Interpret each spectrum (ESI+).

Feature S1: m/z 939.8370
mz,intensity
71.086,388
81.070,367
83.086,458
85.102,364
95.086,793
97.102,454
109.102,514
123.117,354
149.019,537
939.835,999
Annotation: Ion formula probably C59H112NaO6+. It comes off at 13.0 min.
Peak assignments: 71.086 C5H11+; 81.070 C6H9+; 83.086 C6H11+; 85.102 C6H13+; 95.086 C7H11+; 97.102 C7H13+; 109.102 C8H13+; 939.835 precursor

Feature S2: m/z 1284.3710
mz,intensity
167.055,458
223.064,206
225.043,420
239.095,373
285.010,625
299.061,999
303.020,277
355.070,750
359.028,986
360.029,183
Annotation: Reads as siloxane background ion. Estimated probability 0.95. It comes off at 13.0 min.

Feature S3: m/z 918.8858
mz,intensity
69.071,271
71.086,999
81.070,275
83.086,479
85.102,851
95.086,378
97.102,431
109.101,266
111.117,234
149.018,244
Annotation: Ion formula probably C59H116NO5+. It comes off at 13.2 min.
Peak assignments: 69.071 C5H9+; 71.086 C5H11+; 81.070 C6H9+; 83.086 C6H11+; 85.102 C6H13+; 95.086 C7H11+; 97.102 C7H13+; 109.101 C8H13+; 111.117 C8H15+

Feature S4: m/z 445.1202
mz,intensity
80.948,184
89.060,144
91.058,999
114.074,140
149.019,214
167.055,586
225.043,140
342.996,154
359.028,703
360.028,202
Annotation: Tentatively alacepril, CC(=O)SCC(C)C(=O)N1CCCC1C(=O)NC(Cc1ccccc1)C(=O)O or a related isomer (C20H26N2O5S, [M+K]+). It comes off at 13.2 min.

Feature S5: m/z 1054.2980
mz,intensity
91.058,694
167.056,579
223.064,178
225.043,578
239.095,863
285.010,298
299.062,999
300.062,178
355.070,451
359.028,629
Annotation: Reads as siloxane background ion. Estimated probability 0.95. It comes off at 13.3 min.

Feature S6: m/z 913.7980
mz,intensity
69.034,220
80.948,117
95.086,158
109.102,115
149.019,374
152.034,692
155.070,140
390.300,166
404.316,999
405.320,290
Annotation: Low-mass fragments fit 155.070 C8H11O3+, 152.034 C7H6NO3+, 109.102 C8H13+, 95.086 C7H11+. It comes off at 13.3 min.

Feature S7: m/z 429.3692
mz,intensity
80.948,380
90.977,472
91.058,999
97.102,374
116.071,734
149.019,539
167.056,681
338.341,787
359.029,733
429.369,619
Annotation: Low-mass fragments fit 116.071 C5H10NO2+, 97.102 C7H13+. It comes off at 13.3 min.

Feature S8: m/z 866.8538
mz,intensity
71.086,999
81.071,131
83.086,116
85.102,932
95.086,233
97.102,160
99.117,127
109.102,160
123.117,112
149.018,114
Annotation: Ion formula probably C55H112NO5+. It comes off at 13.3 min.
Peak assignments: 71.086 C5H11+; 81.071 C6H9+; 83.086 C6H11+; 85.102 C6H13+; 95.086 C7H11+; 97.102 C7H13+; 99.117 C7H15+; 109.102 C8H13+

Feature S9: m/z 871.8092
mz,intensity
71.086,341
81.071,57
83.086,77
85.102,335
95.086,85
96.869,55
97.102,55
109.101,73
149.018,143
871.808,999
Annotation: Ion formula probably C55H108NaO5+. Estimated probability 0.50. It comes off at 13.3 min.
Peak assignments: 71.086 C5H11+; 81.071 C6H9+; 83.086 C6H11+; 85.102 C6H13+; 95.086 C7H11+; 97.102 C7H13+; 109.101 C8H13+; 871.808 precursor

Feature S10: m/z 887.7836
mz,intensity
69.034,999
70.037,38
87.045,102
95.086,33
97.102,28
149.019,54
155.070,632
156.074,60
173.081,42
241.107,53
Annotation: Ion formula probably C55H108KO5+. It comes off at 13.3 min.
Peak assignments: 69.034 C4H5O+; 87.045 C4H7O2+; 155.070 C8H11O3+; 173.081 C8H13O4+

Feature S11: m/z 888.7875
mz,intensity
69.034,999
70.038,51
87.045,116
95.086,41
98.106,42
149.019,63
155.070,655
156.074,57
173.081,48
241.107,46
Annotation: Low-mass fragments fit 155.070 C8H11O3+, 87.045 C4H7O2+, 69.034 C4H5O+. It comes off at 13.3 min.

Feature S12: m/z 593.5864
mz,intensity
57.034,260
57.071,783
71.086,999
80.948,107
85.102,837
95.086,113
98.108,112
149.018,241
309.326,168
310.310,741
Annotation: Low-mass fragments fit 95.086 C7H11+, 85.102 C6H13+, 71.086 C5H11+. It comes off at 13.4 min.

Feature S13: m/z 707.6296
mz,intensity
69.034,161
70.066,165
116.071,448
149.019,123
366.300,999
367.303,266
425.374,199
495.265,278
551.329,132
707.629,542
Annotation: Formula candidates: C43H83N2O5+ (score 0.64, explains 56%). Assuming C43H83N2O5+: fragments: 425.374 C25H49N2O3+, 366.300 C22H40NO3+, 116.071 C5H10NO2+, 70.066 C4H8N+, 69.034 C4H5O+. It comes off at 13.4 min.

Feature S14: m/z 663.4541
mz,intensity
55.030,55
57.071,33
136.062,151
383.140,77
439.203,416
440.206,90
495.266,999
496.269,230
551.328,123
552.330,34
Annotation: [M+H]+ of C42H63O4P, probably Tris(2,4-di-tert-butylphenyl)phosphate, CC(C)(C)c1ccc(OP(=O)(Oc2ccc(C(C)(C)C)cc2C(C)(C)C)Oc2ccc(C(C)(C)C)cc2C(C)(C)C)c(C(C)(C)C)c1. Likely class: Organic phosphoric acids and derivatives. Estimated probability 0.81. It comes off at 13.5 min.
Ranked candidates for C42H63O4P [M+H]+: Tris(2,4-di-tert-butylphenyl)phosphate, CC(C)(C)c1ccc(OP(=O)(Oc2ccc(C(C)(C)C)cc2C(C)(C)C)Oc2ccc(C(C)(C)C)cc2C(C)(C)C)c(C(C)(C)C)c1: 0.81; not listed: 0.19
Peak assignments: 439.203 C26H32O4P+; 495.266 C30H40O4P+ loss of C12H24; 551.328 C34H48O4P+ loss of C8H16

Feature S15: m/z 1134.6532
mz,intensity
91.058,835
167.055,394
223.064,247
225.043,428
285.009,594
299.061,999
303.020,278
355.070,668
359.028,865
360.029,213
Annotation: Reads as siloxane background ion. Estimated probability 0.95. It comes off at 13.5 min.

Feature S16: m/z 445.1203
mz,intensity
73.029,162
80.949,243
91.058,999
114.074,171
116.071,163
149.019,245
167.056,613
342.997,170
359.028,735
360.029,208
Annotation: Tentatively alacepril, CC(=O)SCC(C)C(=O)N1CCCC1C(=O)NC(Cc1ccccc1)C(=O)O or a related isomer (C20H26N2O5S, [M+K]+). It comes off at 13.6 min.

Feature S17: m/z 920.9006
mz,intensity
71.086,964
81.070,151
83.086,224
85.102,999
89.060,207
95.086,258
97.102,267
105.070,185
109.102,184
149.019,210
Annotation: Ion formula probably C59H118NO5+. It comes off at 13.7 min.
Peak assignments: 71.086 C5H11+; 81.070 C6H9+; 83.086 C6H11+; 85.102 C6H13+; 95.086 C7H11+; 97.102 C7H13+; 105.070 C8H9+; 109.102 C8H13+

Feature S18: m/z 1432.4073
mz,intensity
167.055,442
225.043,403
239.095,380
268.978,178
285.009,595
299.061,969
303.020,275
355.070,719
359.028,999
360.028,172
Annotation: Reads as siloxane background ion. Estimated probability 0.95. It comes off at 13.7 min.

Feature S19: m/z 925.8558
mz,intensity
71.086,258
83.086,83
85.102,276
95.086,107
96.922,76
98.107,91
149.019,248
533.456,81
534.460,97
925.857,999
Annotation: Low-mass fragments fit 95.086 C7H11+, 85.102 C6H13+, 83.086 C6H11+, 71.086 C5H11+. It comes off at 13.8 min.

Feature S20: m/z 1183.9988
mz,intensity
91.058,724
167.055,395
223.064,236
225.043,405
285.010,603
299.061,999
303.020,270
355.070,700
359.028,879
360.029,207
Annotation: Reads as siloxane background ion. Estimated probability 0.95. It comes off at 13.8 min.

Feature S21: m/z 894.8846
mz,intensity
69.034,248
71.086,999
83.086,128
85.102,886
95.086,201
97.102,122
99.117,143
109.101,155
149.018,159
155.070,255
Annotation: Ion formula probably C57H116NO5+. Estimated probability 0.62. It comes off at 13.9 min.
Peak assignments: 69.034 C4H5O+; 71.086 C5H11+; 83.086 C6H11+; 85.102 C6H13+; 95.086 C7H11+; 97.102 C7H13+; 99.117 C7H15+; 109.101 C8H13+; 155.070 C8H11O3+

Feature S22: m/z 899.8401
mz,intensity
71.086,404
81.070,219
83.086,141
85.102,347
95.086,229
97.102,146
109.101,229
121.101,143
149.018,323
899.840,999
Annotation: Low-mass fragments fit 121.101 C9H13+, 109.101 C8H13+, 97.102 C7H13+, 95.086 C7H11+, 85.102 C6H13+, 83.086 C6H11+, 81.070 C6H9+, 71.086 C5H11+. It comes off at 13.9 min.

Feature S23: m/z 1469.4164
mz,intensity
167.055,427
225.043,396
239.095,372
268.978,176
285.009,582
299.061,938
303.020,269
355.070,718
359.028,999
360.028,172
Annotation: Reads as siloxane background ion. Estimated probability 0.95. It comes off at 13.9 min.

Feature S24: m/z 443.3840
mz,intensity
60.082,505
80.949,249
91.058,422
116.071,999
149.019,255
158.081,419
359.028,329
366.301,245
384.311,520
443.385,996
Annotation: Neutral losses: C3H9N to 384.311. Low-mass fragments fit 158.081 C7H12NO3+, 116.071 C5H10NO2+. It comes off at 14.0 min.

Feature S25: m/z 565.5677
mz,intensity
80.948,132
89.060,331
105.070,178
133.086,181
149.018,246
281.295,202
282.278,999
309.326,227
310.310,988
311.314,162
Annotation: Ion formula probably C36H73N2O2+. The call may need more than this one scan. It comes off at 14.1 min.

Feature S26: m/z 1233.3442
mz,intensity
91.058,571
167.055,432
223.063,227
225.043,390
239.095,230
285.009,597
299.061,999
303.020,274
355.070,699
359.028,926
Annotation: Reads as siloxane background ion. Estimated probability 0.95. It comes off at 14.1 min.

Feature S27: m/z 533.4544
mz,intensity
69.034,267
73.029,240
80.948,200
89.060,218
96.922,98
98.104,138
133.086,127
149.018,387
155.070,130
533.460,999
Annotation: Low-mass fragments fit 155.070 C8H11O3+, 133.086 C6H13O3+, 89.060 C4H9O2+, 73.029 C3H5O2+, 69.034 C4H5O+. It comes off at 14.2 min.

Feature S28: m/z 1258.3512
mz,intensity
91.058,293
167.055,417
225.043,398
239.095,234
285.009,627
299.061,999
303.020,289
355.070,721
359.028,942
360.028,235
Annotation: Reads as siloxane background ion. Estimated probability 0.95. It comes off at 14.3 min.

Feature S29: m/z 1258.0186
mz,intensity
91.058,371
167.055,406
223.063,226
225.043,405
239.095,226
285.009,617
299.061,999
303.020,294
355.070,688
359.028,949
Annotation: Reads as siloxane background ion. Estimated probability 0.95. It comes off at 14.3 min.

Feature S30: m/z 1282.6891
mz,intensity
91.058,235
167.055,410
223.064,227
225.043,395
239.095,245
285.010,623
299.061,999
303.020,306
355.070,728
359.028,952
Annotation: Reads as siloxane background ion. Estimated probability 0.95. It comes off at 14.4 min.

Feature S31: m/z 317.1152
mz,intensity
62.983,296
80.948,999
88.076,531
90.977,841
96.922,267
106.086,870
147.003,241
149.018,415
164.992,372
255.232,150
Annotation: Low-mass fragments fit 106.086 C4H12NO2+, 88.076 C4H10NO+. It comes off at 14.5 min.

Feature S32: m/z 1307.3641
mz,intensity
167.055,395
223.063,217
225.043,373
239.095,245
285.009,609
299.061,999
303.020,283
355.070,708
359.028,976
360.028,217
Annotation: Reads as siloxane background ion. Estimated probability 0.95. It comes off at 14.6 min.

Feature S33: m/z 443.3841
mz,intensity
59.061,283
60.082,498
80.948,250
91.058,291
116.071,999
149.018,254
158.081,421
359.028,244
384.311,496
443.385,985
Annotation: Low-mass fragments fit 116.071 C5H10NO2+. It comes off at 14.7 min.

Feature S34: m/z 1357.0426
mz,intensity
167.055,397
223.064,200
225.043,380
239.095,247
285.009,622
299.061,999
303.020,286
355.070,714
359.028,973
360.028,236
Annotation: Reads as siloxane background ion. Estimated probability 0.95. It comes off at 14.8 min.

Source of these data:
Source: Mus musculus
Mass spectrometer: Q Exactive Plus
Material: cells
Treatment: acetamiprid
Strain: Neuro-2a
Data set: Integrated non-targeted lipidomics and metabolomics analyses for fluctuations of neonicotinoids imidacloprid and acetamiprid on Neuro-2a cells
Tags: imidacloprid, acetamiprid, Neuro-2a cells, lipidomics, metabolomics
Accession: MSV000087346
